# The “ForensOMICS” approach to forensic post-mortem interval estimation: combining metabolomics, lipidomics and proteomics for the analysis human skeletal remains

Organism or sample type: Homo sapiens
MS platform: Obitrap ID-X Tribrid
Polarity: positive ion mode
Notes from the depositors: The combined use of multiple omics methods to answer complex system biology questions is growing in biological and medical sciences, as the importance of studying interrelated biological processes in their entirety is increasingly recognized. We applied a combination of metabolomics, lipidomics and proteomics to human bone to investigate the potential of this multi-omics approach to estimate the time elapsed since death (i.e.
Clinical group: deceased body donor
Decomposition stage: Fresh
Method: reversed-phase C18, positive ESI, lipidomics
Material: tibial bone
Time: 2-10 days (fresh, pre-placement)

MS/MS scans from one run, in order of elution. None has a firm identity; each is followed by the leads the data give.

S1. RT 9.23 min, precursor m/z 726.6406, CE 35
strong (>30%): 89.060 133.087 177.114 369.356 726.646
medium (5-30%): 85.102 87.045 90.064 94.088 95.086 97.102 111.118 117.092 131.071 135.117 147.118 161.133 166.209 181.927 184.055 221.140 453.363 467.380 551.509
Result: Small ions: 135.117 C10H15+, 95.086 C7H11+, 89.060 C4H9O2+, 87.045 C4H7O2+, 85.102 C6H13+. Formula: undetermined. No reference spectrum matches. The spectrum may be mixed.

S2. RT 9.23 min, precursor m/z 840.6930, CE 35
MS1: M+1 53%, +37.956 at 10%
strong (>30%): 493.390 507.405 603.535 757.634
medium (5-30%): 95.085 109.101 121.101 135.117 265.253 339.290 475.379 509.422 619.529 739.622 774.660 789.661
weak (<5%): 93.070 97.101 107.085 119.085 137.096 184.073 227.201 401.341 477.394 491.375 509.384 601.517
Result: Small ions: 135.117 C10H15+, 121.101 C9H13+, 109.101 C8H13+, 95.085 C7H11+. Formula: undetermined. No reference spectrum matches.

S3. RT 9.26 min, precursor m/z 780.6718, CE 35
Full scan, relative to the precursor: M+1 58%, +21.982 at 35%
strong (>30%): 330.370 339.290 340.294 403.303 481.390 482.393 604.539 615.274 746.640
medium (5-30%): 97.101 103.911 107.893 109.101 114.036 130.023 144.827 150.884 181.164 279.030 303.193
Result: Ion formula C47H90NO7+; adduct and structure open. This scan alone may not settle the call.

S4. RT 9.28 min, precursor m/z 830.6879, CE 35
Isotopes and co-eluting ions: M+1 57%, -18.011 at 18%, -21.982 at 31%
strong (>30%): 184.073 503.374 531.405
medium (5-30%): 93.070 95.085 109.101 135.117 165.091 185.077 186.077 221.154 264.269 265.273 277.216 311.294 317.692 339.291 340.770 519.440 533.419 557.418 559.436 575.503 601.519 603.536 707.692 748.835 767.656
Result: Small ions: 135.117 C10H15+, 109.101 C8H13+, 95.085 C7H11+, 93.070 C7H9+. Formula: undetermined. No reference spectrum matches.

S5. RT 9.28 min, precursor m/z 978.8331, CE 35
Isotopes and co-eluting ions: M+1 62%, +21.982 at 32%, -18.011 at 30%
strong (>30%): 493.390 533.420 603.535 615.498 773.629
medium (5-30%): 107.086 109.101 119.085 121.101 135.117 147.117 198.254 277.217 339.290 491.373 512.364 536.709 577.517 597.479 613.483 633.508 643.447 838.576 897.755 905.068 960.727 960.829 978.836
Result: Small ions: 135.117 C10H15+, 121.101 C9H13+, 119.085 C9H11+, 109.101 C8H13+, 107.086 C8H11+. Formula: undetermined. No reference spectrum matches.

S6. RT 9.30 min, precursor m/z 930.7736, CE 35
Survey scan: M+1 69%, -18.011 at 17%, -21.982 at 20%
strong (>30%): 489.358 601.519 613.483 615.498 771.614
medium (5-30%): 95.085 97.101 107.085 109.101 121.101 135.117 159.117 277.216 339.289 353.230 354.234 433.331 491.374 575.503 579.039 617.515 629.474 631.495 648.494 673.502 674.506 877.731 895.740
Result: Tentative composition C57H104NO8+.

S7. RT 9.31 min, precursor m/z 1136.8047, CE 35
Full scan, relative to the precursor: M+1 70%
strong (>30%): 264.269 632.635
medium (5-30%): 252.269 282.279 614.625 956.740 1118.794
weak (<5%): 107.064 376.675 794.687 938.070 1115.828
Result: Losses from the precursor: H2O to 1118.794. Likely formula C60H113NO18 ([M+H]+, ion C60H114NO18+). (p = 0.99).
Structure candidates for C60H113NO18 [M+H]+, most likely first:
- CCCCCCCCCCCCCC=CC(O)C(COC1OC(CO)C(OC2OC(CO)C(OC3OC(CO)C(O)C(O)C3O)C(O)C2O)C(O)C1O)NC(=O)CCCCCCCCCCCCCCCCCCCCCCC (22%)
- CCCCCCCCCCCCCC=CC(O)C(COC1OC(CO)C(O)C(OC2OC(CO)C(O)C(O)C2O)C1OC1OC(CO)C(O)C(O)C1O)NC(=O)CCCCCCCCCCCCCCCCCCCCCCC (11%)
- CCCCCCCCCCCCCC=CC(O)C(COC1OC(COC2OC(CO)C(OC3OC(CO)C(O)C(O)C3O)C(O)C2O)C(O)C(O)C1O)NC(=O)CCCCCCCCCCCCCCCCCCCCCCC (9%)
- iGb3Cer d18:1/24:0, CCCCCCCCCCCCCC=CC(O)C(COC1OC(CO)C(OC2OC(CO)C(O)C(OC3OC(CO)C(O)C(O)C3O)C2O)C(O)C1O)NC(=O)CCCCCCCCCCCCCCCCCCCCCCC (8%)
- none of these (50%)

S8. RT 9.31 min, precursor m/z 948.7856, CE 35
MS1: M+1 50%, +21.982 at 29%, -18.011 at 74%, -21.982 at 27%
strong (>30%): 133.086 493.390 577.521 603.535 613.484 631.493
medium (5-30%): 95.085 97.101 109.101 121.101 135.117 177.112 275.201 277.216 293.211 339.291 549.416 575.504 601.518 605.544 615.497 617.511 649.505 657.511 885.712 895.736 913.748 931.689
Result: Losses from the precursor: H2O + NH3 to 913.748. Tentative composition C57H106NO9+. (p = 0.66)

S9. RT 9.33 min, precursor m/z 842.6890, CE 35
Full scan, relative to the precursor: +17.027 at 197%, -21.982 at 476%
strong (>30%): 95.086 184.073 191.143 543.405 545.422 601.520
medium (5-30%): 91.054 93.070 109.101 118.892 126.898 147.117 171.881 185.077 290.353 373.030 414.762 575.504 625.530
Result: Small ions: 147.117 C11H15+, 109.101 C8H13+, 95.086 C7H11+, 93.070 C7H9+, 91.054 C7H7+. Formula: undetermined. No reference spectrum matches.

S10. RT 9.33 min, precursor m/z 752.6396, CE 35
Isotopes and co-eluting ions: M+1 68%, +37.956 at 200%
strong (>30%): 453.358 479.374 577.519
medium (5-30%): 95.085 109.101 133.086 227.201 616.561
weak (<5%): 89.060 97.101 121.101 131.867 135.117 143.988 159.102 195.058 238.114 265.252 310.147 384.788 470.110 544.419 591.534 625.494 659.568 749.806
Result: Tentative composition C45H86NO7+.

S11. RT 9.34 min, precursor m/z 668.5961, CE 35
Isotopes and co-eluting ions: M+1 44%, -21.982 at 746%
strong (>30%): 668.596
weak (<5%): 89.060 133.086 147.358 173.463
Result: Lipid Cer 42:3;O2 (C42H79NO3, [M+Na]+); chains and positions are not fixed. This ion alone may not settle the call. (p = 0.92)

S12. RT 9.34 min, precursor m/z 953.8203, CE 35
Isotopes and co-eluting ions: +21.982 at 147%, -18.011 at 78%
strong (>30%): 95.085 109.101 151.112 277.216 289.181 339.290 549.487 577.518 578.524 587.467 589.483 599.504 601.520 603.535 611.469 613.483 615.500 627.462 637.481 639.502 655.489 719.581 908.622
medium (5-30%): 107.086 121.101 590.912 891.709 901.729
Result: Small ions: 151.112 C10H15O+, 121.101 C9H13+, 109.101 C8H13+, 107.086 C8H11+, 95.085 C7H11+. Formula: undetermined. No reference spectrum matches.

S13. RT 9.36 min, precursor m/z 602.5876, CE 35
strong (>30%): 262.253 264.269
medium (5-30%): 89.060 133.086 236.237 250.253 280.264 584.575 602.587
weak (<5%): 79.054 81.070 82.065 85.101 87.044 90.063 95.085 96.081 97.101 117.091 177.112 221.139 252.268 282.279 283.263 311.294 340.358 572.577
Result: Tentatively the lipid Cer 40:2;O2 (C40H77NO3, [M+H-H2O]+). (p = 0.65) The spectrum may be mixed.

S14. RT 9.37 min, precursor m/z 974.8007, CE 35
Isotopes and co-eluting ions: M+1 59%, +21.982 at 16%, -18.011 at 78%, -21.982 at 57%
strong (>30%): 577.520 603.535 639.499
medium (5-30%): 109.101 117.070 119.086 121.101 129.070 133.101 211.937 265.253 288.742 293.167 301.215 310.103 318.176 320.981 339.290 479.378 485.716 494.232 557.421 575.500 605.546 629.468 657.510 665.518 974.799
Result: Small ions: 129.070 C10H9+, 121.101 C9H13+, 119.086 C9H11+, 117.070 C9H9+, 109.101 C8H13+. Formula: undetermined. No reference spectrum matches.

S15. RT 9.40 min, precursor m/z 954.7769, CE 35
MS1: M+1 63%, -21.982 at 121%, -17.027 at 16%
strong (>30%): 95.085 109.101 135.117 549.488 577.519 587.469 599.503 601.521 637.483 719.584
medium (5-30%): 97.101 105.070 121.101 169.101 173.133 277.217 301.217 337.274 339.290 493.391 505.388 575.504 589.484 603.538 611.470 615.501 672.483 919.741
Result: Losses from the precursor: H2O + NH3 to 919.741. Tentative composition C57H105NNaO8+. This ion alone may not settle the call. (p = 0.61)
